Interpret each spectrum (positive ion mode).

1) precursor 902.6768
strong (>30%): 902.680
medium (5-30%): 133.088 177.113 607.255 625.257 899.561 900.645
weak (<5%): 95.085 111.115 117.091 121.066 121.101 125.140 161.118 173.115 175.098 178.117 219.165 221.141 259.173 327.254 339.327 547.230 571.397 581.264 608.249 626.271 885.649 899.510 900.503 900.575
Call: Losses from the precursor: NH3 to 885.649. Fragments with one fitting formula: 161.118 C8H17O3+, 121.101 C9H13+, 95.085 C7H11+. Observed at 533 s.

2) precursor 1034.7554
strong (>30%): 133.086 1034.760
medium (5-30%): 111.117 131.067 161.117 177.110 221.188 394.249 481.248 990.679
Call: Fragments with one fitting formula: 133.086 C6H13O3+, 111.117 C8H15+. Often a marker: 133.086 (polyethylene glycol unit); isomers are possible. Observed at 524 s.

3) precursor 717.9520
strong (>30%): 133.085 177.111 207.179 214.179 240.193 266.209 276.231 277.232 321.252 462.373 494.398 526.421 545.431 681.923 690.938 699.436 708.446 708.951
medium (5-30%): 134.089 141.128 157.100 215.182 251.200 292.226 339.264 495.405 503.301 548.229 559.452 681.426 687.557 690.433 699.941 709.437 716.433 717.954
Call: Losses from the precursor: H2O to 699.941, HCN to 690.938. Fragments with one fitting formula: 141.128 C9H17O+. Observed at 451 s.

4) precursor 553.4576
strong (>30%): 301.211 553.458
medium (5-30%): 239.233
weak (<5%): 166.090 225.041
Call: Tentative formulas, best first: C32H61N2O5+ (score 0.16, explains 50%). Observed at 521 s.

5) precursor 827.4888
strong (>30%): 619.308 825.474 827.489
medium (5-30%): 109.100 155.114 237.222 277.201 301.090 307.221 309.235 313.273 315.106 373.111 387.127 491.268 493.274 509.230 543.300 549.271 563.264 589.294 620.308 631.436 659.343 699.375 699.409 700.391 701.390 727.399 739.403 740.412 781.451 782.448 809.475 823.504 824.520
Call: Losses from the precursor: H2O to 809.475. Fragments with one fitting formula: 109.100 C8H13+. Observed at 522 s.

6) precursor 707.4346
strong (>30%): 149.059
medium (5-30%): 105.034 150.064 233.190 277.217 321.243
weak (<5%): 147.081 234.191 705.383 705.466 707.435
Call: Tentative composition C39H63O11+. Another ion of the same compound would help confirm this. (p = 0.83). Observed at 471 s.
Assigned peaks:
  105.034 C7H5O+
  147.081 C10H11O+
  149.059 C9H9O2+
  233.190 C16H25O+
  277.217 C18H29O2+
  321.243 C20H33O3+
  707.435 C39H63O11+ (precursor)

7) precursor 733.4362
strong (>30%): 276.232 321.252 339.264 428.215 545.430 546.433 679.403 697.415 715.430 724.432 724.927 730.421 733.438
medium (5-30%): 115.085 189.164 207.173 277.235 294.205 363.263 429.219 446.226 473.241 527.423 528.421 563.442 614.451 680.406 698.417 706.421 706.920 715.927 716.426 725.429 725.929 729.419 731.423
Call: Losses from the precursor: HCN to 706.421, 2 H2O to 697.415, 3 H2O to 679.403. Observed at 474 s.

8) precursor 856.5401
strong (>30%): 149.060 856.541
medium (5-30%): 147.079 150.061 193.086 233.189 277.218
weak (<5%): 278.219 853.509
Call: Likely formula C45H74O14 ([M+NH4]+, ion C45H78NO14+). (p = 0.88). Observed at 458 s.
Assigned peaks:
  149.060 C9H9O2+
  193.086 C11H13O3+
  233.189 C16H25O+
  856.541 C45H78NO14+ (precursor)
Possible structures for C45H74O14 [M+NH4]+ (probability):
  CCCCCCCCc1ccc(OCCOCCOCCOCCOCCOCCOCCOCCOCCOCCOCCOCCOC(=O)c2ccccc2)cc1 (0.48)
  CC(C)(C)CC(C)(C)c1ccc(OCCOCCOCCOCCOCCOCCOCCOCCOCCOCCOCCOCCOC(=O)c2ccccc2)cc1 (in silico) (0.05)
  other (0.47)

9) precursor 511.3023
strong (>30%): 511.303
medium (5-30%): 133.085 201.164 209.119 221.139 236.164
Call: Tentative composition C29H44NaO6+. Another ion of the same compound would help confirm this. (p = 0.80). Observed at 489 s.
Assigned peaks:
  201.164 C15H21+
  511.303 C29H44NaO6+ (precursor)

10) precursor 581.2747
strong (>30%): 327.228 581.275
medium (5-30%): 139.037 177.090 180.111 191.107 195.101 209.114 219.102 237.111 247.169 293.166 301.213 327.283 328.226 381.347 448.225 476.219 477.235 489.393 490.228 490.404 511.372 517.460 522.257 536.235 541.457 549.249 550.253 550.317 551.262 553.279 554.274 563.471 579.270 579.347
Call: Losses from the precursor: CO to 553.279, CH2O to 551.262, CH4O to 549.249. Observed at 530 s.

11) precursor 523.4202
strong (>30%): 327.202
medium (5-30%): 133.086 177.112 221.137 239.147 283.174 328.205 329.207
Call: Likely formula C28H58O8 ([M+H]+, ion C28H59O8+). (p = 0.88). Observed at 463 s.
Assigned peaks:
  283.174 C12H27O7+
  327.202 C14H31O8+ loss of C14H28
Possible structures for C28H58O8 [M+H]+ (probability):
  CCCCCCCCCCCCCCOCCOCCOCCOCCOCCOCCOCCO (0.38)
  other (0.62)

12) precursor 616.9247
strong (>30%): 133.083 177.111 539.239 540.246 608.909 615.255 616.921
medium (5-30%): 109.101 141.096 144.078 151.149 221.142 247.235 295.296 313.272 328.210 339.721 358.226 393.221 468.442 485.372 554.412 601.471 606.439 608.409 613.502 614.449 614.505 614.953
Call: Fragments with one fitting formula: 151.149 C11H19+, 109.101 C8H13+. Observed at 514 s.

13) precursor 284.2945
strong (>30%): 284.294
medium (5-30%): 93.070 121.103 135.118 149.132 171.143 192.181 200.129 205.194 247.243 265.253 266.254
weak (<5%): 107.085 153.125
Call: Composition C18H38NO+; not identified further. This scan alone may not settle the call. Observed at 535 s.

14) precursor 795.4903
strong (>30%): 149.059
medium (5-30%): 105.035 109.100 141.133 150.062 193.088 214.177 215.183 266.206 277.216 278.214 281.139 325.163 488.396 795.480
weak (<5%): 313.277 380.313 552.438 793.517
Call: Tentative composition C43H71O13+. Another ion of the same compound would help confirm this. (p = 0.88). Observed at 463 s.
Assigned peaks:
  149.059 C9H9O2+
  277.216 C18H29O2+
  281.139 C15H21O5+
  325.163 C17H25O6+
  795.480 C43H71O13+ (precursor)

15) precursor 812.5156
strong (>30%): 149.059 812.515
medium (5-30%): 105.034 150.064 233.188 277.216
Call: [M+NH4]+ of C43H70O13; best candidate, uncertain: CCCCCCCCc1ccc(OCCOCCOCCOCCOCCOCCOCCOCCOCCOCCOCCOC(=O)c2ccccc2)cc1. (p = 0.62). Observed at 463 s.
Assigned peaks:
  105.034 C7H5O+
  149.059 C9H9O2+
  233.188 C16H25O+
  277.216 C18H29O2+
  812.515 C43H74NO13+ (precursor)
Possible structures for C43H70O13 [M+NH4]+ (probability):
  CCCCCCCCc1ccc(OCCOCCOCCOCCOCCOCCOCCOCCOCCOCCOCCOC(=O)c2ccccc2)cc1 (0.62)
  CC(C)(C)CC(C)(C)c1ccc(OCCOCCOCCOCCOCCOCCOCCOCCOCCOCCOCCOC(=O)c2ccccc2)cc1 (in silico) (0.03)
  other (0.35)

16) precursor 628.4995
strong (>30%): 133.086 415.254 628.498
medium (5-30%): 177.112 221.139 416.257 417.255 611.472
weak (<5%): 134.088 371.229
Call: Likely formula C32H66O10 ([M+NH4]+, ion C32H70NO10+). (p = 0.89). Observed at 455 s.
Assigned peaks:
  133.086 C6H13O3+
  177.112 C8H17O4+
  221.139 C10H21O5+
  371.229 C16H35O9+
  415.254 C18H39O10+
  611.472 C32H67O10+ loss of NH3
  628.498 C32H70NO10+ (precursor)
Possible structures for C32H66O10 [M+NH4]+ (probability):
  CCCCCCCCCCCCCCOCCOCCOCCOCCOCCOCCOCCOCCOCCO (0.39)
  CCCCCCCCCCCCC(C)OCCOCCOCCOCCOCCOCCOCCOCCOCCO (in silico) (0.04)
  other (0.57)

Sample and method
Organism: Cyanobacteria
Acquired on: maXis
Dataset: Cyanobacteria Plate 32 33 34
